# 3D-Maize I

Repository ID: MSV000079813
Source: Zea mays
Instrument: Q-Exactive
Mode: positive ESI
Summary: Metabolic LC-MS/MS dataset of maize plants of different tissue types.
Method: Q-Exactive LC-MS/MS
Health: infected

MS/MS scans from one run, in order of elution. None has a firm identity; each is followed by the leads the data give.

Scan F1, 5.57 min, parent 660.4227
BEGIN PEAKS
* 81.071 4187 [C6H9+]
* 83.086 640 [C6H11+]
* 85.065 1022 [C5H9O+]
* 86.097 862 [C5H12N+]
* 89.060 1139
* 93.070 693 [C7H9+]
* 95.086 3940 [C7H11+]
* 109.102 902 [C8H13+]
* 119.086 649 [C9H11+]
* 121.101 616 [C9H13+]
* 123.117 785 [C9H15+]
* 133.086 657
* 147.117 1268 [C11H15+]
* 165.127 668 [C11H17O+]
* 184.073 9237 [C5H15NO4P+]
* 208.169 1110 [C13H22NO+]
* 226.180 912 [C13H24NO2+]
* 306.279 983 [C20H36NO+]
* 380.183 709 [C16H31NO7P+]
* 519.405 9999 [C32H55O5+]
* 520.408 4272
* 642.411 1127
END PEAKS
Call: Tentative composition C34H63NO9P+. (p = 0.78)

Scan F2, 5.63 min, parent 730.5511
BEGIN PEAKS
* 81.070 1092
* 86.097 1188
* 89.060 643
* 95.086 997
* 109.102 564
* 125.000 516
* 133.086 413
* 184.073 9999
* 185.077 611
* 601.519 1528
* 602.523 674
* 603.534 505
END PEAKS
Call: Fragments with one fitting formula: 109.102 C8H13+, 95.086 C7H11+, 89.060 C4H9O2+, 86.097 C5H12N+, 81.070 C6H9+.

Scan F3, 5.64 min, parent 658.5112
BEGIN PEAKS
* 85.102 1582 [C6H13+]
* 87.045 812 [C4H7O2+]
* 89.060 9999 [C4H9O2+]
* 90.064 451
* 97.102 439 [C7H13+]
* 117.091 798 [C6H13O2+]
* 133.086 5756 [C6H13O3+]
* 134.089 401
* 177.112 1813 [C8H17O4+]
* 271.263 547 [C17H35O2+]
* 519.406 408
* 641.483 400 [C33H69O11+ loss of NH3]
END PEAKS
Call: [M+NH4]+ of C33H68O11; a weak lead is C13-Alcohol-10-ethoxylate, CCCCCCCCCCCCCOCCOCCOCCOCCOCCOCCOCCOCCOCCOCCO or something close to it. Likely class: Organooxygen compounds. (p = 0.52).
Candidates for C33H68O11 [M+NH4]+, with the chance of each: C13-Alcohol-10-ethoxylate, CCCCCCCCCCCCCOCCOCCOCCOCCOCCOCCOCCOCCOCCOCCO 0.41; CC(C)CCCCCCCCCCOCCOCCOCCOCCOCCOCCOCCOCCOCCOCCO 0.05; other 0.54

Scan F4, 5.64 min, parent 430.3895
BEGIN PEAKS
* 311.294 9999 [C20H39O2+]
* 312.298 2656
* 430.389 2583 [C25H52NO4+ precursor]
END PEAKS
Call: [M]+ of C25H52NO4; a weak lead is bis(2-hydroxyethyl)-methyl-(2-octadecanoyloxyethyl)azanium, CCCCCCCCCCCCCCCCCC(=O)OCC[N+](C)(CCO)CCO or something close to it. (p = 0.62).
Candidates, with the chance of each: bis(2-hydroxyethyl)-methyl-(2-octadecanoyloxyethyl)azanium, CCCCCCCCCCCCCCCCCC(=O)OCC[N+](C)(CCO)CCO as [M]+ 0.62; 2-(2-prop-2-enoxyethoxy)ethyl octadecanoate, C=CCOCCOCCOC(=O)CCCCCCCCCCCCCCCCC as [M+NH4]+ 0.04; 2-[2-[2-(methylamino)ethoxy]ethoxy]ethyl octadecanoate, CCCCCCCCCCCCCCCCCC(=O)OCCOCCOCCNC as [M+H]+ 0.03; other 0.31

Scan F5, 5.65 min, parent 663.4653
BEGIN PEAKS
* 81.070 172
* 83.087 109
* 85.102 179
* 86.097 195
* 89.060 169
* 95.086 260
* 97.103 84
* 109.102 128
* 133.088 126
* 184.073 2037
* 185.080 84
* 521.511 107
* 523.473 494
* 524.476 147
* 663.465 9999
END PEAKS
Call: Fragments with one fitting formula: 109.102 C8H13+, 95.086 C7H11+, 89.060 C4H9O2+, 86.097 C5H12N+, 85.102 C6H13+, 81.070 C6H9+.

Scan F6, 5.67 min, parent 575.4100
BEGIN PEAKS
* 79.055 109 [C6H7+]
* 81.070 561 [C6H9+]
* 83.086 153 [C6H11+]
* 85.102 166 [C6H13+]
* 89.061 59
* 93.070 121 [C7H9+]
* 95.086 471 [C7H11+]
* 97.102 105 [C7H13+]
* 105.071 52
* 107.087 89
* 109.101 257 [C8H13+]
* 111.046 59
* 119.086 176 [C9H11+]
* 121.101 84 [C9H13+]
* 123.117 101 [C9H15+]
* 133.103 70
* 137.134 51
* 397.299 61
* 397.346 1260
* 415.365 56
* 427.315 54
* 575.414 9999 [C29H60NaO9+ precursor]
END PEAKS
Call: Tentative composition C29H60NaO9+. Another ion of the same compound would help confirm this. (p = 0.66)

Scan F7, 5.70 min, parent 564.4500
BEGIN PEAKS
* 81.070 2700 [C6H9+]
* 83.086 1888 [C6H11+]
* 85.102 1655 [C6H13+]
* 89.060 1633
* 95.086 3737 [C7H11+]
* 97.102 2220 [C7H13+]
* 109.101 2287 [C8H13+]
* 121.101 2010 [C9H13+]
* 123.117 1299 [C9H15+]
* 133.088 1118
* 135.117 1871 [C10H15+]
* 149.133 1450 [C11H17+]
* 363.326 2610
* 399.347 3706 [C24H47O4+]
* 400.350 1239
* 437.362 9545 [C27H49O4+]
* 438.366 3222
* 455.373 5566 [C27H51O5+]
* 456.377 1918
* 511.400 1395 [C30H55O6+ loss of 2 H2O + NH3]
* 529.410 9999 [C30H57O7+ loss of H2O + NH3]
* 530.413 3891
END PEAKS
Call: [M+NH4]+ of C30H58O8; a weak lead is bis(2,3-dihydroxypropyl) tetracosanedioate, O=C(CCCCCCCCCCCCCCCCCCCCCCC(=O)OCC(O)CO)OCC(O)CO or something close to it. Likely class: Glycerolipids. (p = 0.52).
Candidates for C30H58O8 [M+NH4]+, with the chance of each: bis(2,3-dihydroxypropyl) tetracosanedioate, O=C(CCCCCCCCCCCCCCCCCCCCCCC(=O)OCC(O)CO)OCC(O)CO 0.35; O=C(CCCCCCCCCCCCCCCCCCCCCCC(=O)OC(CO)CO)OC(CO)CO (in silico) 0.03; other 0.62

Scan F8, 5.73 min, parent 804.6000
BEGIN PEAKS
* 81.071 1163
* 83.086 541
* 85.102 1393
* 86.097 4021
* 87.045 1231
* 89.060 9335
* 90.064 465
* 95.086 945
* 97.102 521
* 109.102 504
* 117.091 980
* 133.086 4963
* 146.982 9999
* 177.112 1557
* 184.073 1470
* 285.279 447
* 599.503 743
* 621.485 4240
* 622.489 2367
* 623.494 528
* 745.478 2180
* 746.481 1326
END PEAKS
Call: Fragments with one fitting formula: 133.086 C6H13O3+, 117.091 C6H13O2+, 109.102 C8H13+, 97.102 C7H13+, 95.086 C7H11+, 89.060 C4H9O2+, 87.045 C4H7O2+, 86.097 C5H12N+, 85.102 C6H13+, 83.086 C6H11+, 81.071 C6H9+. Often a marker: 133.086 (polyethylene glycol unit), 89.060 (polyethylene glycol unit); isomers are possible.

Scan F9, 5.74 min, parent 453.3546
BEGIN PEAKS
* 81.070 433 [C6H9+]
* 83.086 438 [C6H11+]
* 85.102 710 [C6H13+]
* 89.060 3945
* 90.065 324
* 95.087 551
* 97.102 265 [C7H13+]
* 107.086 289 [C8H11+]
* 109.102 407 [C8H13+]
* 121.101 372 [C9H13+]
* 133.086 2697
* 134.091 207
* 135.117 253 [C10H15+]
* 149.023 367
* 151.097 263 [C6H15O4+]
* 177.115 492
* 189.165 267 [C14H21+]
* 239.149 1703
* 240.156 426
* 435.376 227
* 447.346 254
* 453.356 9999 [C25H50NaO5+ precursor]
END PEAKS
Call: Tentative composition C25H50NaO5+. Another ion of the same compound would help confirm this. (p = 0.74)

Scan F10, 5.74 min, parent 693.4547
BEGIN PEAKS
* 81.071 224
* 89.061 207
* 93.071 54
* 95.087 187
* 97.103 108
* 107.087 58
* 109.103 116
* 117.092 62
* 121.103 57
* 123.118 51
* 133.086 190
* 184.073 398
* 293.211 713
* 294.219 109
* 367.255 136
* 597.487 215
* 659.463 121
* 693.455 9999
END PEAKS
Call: Fragments with one fitting formula: 133.086 C6H13O3+, 81.071 C6H9+. Often a marker: 133.086 (polyethylene glycol unit); isomers are possible.

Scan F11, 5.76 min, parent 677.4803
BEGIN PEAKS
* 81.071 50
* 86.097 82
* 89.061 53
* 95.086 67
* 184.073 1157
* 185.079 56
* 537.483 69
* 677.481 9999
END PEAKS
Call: Fragments with one fitting formula: 95.086 C7H11+, 86.097 C5H12N+.

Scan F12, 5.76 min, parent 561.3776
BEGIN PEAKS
* 145.028 2287 [C9H5O2+]
* 177.055 9999 [C10H9O3+ feruloyl acylium]
* 178.058 1299
* 561.376 3855 [C33H53O7+ precursor]
END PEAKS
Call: [M+H]+ of C33H52O7, probably COc1cc(C=CC(=O)OCC2COC(=O)CCCCCCCCCCCCCCCCCCCO2)ccc1O. (p = 0.71).
Candidates for C33H52O7 [M+H]+, with the chance of each: COc1cc(C=CC(=O)OCC2COC(=O)CCCCCCCCCCCCCCCCCCCO2)ccc1O 0.71; other 0.29

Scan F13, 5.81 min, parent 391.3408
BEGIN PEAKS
* 83.087 579
* 85.102 1864 [C6H13+]
* 87.045 1525 [C4H7O2+]
* 89.060 9999
* 95.087 491
* 97.102 636 [C7H13+]
* 103.041 867
* 103.076 889 [C5H11O2+]
* 107.071 1222 [C4H11O3+]
* 119.072 600
* 133.086 3369
* 149.023 7655
* 150.029 765
* 151.097 1117 [C6H15O4+]
* 167.034 646
* 177.112 720
* 195.126 2158
* 329.183 561
* 347.195 458
END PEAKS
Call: [M+H]+ of C22H46O5; a weak lead is 2-[2-[2-(2-tetradecoxyethoxy)ethoxy]ethoxy]ethanol, CCCCCCCCCCCCCCOCCOCCOCCOCCO or something close to it. Likely class: Organooxygen compounds. (p = 0.69).
Candidates for C22H46O5 [M+H]+, with the chance of each: 2-[2-[2-(2-tetradecoxyethoxy)ethoxy]ethoxy]ethanol, CCCCCCCCCCCCCCOCCOCCOCCOCCO 0.69; other 0.31

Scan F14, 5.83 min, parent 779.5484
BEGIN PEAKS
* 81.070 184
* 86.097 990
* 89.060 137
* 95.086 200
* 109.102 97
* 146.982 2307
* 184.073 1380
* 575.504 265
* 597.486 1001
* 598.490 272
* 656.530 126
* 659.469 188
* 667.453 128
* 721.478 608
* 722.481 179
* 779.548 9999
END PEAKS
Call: Fragments with one fitting formula: 95.086 C7H11+, 89.060 C4H9O2+, 86.097 C5H12N+, 81.070 C6H9+.

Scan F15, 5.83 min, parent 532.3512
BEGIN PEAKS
* 83.086 511 [C6H11+]
* 85.102 1931 [C6H13+]
* 89.006 903 [C3H5OS+]
* 89.060 9999 [C4H9O2+]
* 90.064 558
* 97.102 490 [C7H13+]
* 115.022 1190 [C5H7OS+]
* 133.086 6572 [C6H13O3+]
* 134.089 474
* 143.016 3869 [C6H7O2S+]
* 151.097 447 [C6H15O4+]
* 177.112 1422 [C8H17O4+]
* 239.149 2663 [C10H23O6+]
* 285.279 616 [C18H37O2+]
* 329.214 610
* 435.368 8222 [C24H51O6+ loss of H3NO3S]
* 436.371 2707
* 437.375 433
END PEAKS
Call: [M+NH4]+ of C24H50O9S; a weak lead is CCCCCCCCCCCCCCOCCOCCOCCOCCOCCOS(=O)(=O)O or something close to it. Likely class: Organic sulfuric acids and derivatives. (p = 0.58).
Candidates for C24H50O9S [M+NH4]+, with the chance of each: CCCCCCCCCCCCCCOCCOCCOCCOCCOCCOS(=O)(=O)O 0.58; other 0.42

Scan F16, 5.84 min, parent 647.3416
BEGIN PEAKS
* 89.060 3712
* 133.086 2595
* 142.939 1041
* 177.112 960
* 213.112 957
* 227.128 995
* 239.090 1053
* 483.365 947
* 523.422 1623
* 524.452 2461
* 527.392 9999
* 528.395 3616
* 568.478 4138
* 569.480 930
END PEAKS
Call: Fragments with one fitting formula: 133.086 C6H13O3+, 89.060 C4H9O2+. Often a marker: 133.086 (polyethylene glycol unit), 89.060 (polyethylene glycol unit); isomers are possible.

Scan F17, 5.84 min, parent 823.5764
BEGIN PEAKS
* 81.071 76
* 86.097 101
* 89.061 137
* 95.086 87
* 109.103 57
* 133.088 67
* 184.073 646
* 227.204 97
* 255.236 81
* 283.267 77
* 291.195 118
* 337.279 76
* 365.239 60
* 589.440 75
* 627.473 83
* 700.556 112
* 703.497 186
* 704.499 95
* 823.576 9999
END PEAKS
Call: Fragments with one fitting formula: 95.086 C7H11+, 86.097 C5H12N+.

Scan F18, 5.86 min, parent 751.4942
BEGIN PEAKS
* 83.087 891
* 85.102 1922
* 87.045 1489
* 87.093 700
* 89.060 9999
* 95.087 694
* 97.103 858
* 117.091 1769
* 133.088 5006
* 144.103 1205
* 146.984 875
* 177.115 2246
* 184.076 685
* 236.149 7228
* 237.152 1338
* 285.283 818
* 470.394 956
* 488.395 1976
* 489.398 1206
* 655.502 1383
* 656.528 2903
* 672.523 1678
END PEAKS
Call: Fragments with one fitting formula: 144.103 C7H14NO2+, 117.091 C6H13O2+, 89.060 C4H9O2+, 87.045 C4H7O2+, 85.102 C6H13+. Often a marker: 89.060 (polyethylene glycol unit); isomers are possible.

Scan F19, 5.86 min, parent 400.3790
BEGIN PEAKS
* 311.294 9999 [C20H39O2+ loss of C4H11NO]
* 312.298 2583
* 400.378 3071 [C24H50NO3+ precursor]
END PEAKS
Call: [M]+ of C24H50NO3; a weak lead is 2-hydroxyethyl-dimethyl-(2-octadecanoyloxyethyl)azanium, CCCCCCCCCCCCCCCCCC(=O)OCC[N+](C)(C)CCO or something close to it. (p = 0.59).
Candidates for C24H50NO3 [M]+, with the chance of each: 2-hydroxyethyl-dimethyl-(2-octadecanoyloxyethyl)azanium, CCCCCCCCCCCCCCCCCC(=O)OCC[N+](C)(C)CCO 0.59; other 0.41

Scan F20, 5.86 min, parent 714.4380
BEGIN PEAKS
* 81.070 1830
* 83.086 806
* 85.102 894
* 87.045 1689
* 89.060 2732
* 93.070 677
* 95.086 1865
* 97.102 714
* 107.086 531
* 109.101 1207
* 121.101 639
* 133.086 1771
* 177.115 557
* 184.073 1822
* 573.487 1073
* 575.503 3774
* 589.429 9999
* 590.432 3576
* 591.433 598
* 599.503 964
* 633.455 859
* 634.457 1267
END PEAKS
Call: Fragments with one fitting formula: 133.086 C6H13O3+, 121.101 C9H13+, 109.101 C8H13+, 107.086 C8H11+, 97.102 C7H13+, 95.086 C7H11+, 93.070 C7H9+, 89.060 C4H9O2+, 87.045 C4H7O2+, 85.102 C6H13+, 83.086 C6H11+, 81.070 C6H9+. Often a marker: 133.086 (polyethylene glycol unit), 89.060 (polyethylene glycol unit); isomers are possible.

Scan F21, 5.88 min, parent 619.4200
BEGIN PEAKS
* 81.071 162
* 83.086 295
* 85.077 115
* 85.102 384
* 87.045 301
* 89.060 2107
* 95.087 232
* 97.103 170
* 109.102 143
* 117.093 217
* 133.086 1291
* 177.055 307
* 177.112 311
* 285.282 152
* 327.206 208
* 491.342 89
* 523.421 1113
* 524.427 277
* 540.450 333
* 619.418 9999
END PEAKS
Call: Fragments with one fitting formula: 133.086 C6H13O3+, 89.060 C4H9O2+, 87.045 C4H7O2+, 85.102 C6H13+, 83.086 C6H11+. Often a marker: 133.086 (polyethylene glycol unit), 89.060 (polyethylene glycol unit); isomers are possible.

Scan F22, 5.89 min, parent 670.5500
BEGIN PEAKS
* 83.087 940
* 85.102 2488 [C6H13+]
* 87.045 5922 [C4H7O2+]
* 89.060 9999
* 95.087 1188
* 97.103 972
* 109.103 848
* 117.091 1387 [C6H13O2+]
* 131.107 3376 [C7H15O2+]
* 133.086 5497
* 149.120 834
* 170.120 936
* 177.112 2654
* 283.264 1272 [C18H35O2+]
* 545.402 8988
* 546.406 2824
* 547.418 695
* 589.441 1072
* 590.431 4780
* 591.444 1136
* 625.502 793
* 670.559 1186
END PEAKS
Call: [M+NH4]+ of C35H72O10; a weak lead is CCCCCCCCCCCCCCCCCOCCOCCOCCOCCOCCOCCOCCOCCOCCO or something close to it. Likely class: Organooxygen compounds. (p = 0.51)
